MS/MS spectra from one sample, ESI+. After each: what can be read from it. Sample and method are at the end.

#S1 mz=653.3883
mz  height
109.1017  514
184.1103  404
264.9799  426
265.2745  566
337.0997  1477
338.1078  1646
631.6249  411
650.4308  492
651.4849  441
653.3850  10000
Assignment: Small ions: 109.1017 C8H13+. Observed at 585 s.

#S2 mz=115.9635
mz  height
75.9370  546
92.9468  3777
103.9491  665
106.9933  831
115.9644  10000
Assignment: Reads as inorganic or metal-containing ion. Confidence 0.65. Observed at 591 s.

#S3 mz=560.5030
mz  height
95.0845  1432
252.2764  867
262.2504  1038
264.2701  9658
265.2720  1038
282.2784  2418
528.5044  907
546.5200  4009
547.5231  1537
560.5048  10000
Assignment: Tentative composition C36H66NO3+. Observed at 594 s.

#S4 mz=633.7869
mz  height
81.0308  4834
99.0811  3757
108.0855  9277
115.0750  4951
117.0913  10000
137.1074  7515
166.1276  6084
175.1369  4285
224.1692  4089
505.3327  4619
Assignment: Small ions: 137.1074 C8H13N2+, 117.0913 C6H13O2+, 99.0811 C6H11O+. Observed at 594 s.

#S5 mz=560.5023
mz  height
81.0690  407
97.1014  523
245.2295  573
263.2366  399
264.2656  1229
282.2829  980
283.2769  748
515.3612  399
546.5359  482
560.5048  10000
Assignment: Tentative composition C36H66NO3+. A better scan would help confirm this. Observed at 591 s.

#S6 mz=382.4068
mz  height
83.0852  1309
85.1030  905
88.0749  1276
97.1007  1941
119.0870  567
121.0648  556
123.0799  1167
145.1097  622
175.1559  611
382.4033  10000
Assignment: Small ions: 121.0648 C8H9O+, 97.1007 C7H13+, 83.0852 C6H11+. Observed at 588 s.

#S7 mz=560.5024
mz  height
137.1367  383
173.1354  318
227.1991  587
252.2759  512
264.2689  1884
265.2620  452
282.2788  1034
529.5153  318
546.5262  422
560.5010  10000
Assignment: Tentative composition C36H66NO3+. A better scan would help confirm this. Observed at 592 s.

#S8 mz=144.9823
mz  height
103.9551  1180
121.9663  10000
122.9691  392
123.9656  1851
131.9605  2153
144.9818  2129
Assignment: Reads as inorganic or metal-containing ion. Confidence 0.80. Observed at 598 s.

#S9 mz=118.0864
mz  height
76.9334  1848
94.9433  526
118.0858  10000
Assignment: Composition C5H12NO2+; not identified further. A better scan would help confirm this. Observed at 601 s.

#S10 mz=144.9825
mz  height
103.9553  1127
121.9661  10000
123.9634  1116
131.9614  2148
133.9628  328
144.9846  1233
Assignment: Reads as inorganic or metal-containing ion. Confidence 0.80. Observed at 597 s.

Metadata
Species: Homo sapiens
Instrument: maXis
Run details: material: stool; extract: 90% EtOH; treatment: antibiotic use within <6 months; clinical group: vaginal birth
Title: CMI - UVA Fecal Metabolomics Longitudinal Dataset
Keywords: CMI, GNPS, Fecal, Metabolomics
Repository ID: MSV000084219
